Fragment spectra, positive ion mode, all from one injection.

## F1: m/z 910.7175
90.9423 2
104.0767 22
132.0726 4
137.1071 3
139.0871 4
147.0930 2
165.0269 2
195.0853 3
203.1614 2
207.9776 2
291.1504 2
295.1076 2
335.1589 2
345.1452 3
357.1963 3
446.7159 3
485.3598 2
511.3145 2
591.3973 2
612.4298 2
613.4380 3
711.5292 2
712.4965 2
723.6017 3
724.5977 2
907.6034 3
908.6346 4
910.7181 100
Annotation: Small ions: 139.0871 C7H11N2O+, 137.1071 C8H13N2+. It comes off at 537 s.

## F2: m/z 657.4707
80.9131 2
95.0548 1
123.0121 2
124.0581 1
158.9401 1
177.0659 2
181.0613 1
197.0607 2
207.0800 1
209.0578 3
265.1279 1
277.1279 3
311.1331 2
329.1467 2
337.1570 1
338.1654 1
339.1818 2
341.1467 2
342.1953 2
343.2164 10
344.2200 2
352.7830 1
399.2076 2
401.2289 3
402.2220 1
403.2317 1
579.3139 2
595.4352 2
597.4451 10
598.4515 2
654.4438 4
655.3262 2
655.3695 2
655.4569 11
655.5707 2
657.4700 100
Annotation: Ion formula probably C38H66NaO7+. This scan alone may not settle the call. It comes off at 584 s.

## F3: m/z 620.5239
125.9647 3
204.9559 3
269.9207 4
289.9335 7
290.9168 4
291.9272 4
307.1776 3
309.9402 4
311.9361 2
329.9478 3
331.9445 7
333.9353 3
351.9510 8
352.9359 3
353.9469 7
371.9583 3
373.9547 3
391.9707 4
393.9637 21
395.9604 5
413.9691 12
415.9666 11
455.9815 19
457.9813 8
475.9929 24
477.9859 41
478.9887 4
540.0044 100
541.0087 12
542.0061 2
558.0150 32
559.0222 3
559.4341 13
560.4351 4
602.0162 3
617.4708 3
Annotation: Reads as inorganic or metal-containing ion. (p = 0.80). It comes off at 590 s.

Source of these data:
Acquired on: maXis
Preparation in this study: Dried coral extracted with dichloromethane-methanol (1:1); reverse phase C18 LC, ESI positive, maXis QTOF; technical replicates and duplicate injections; internal standard added.
Extract: dichloromethane-methanol (1:1)
Material: cembrane diterpene reference compounds
Run type: standard
Method: C18 reverse phase, ESI positive, maXis
Dataset: Sarcophyton coral samples from Palau
Tags: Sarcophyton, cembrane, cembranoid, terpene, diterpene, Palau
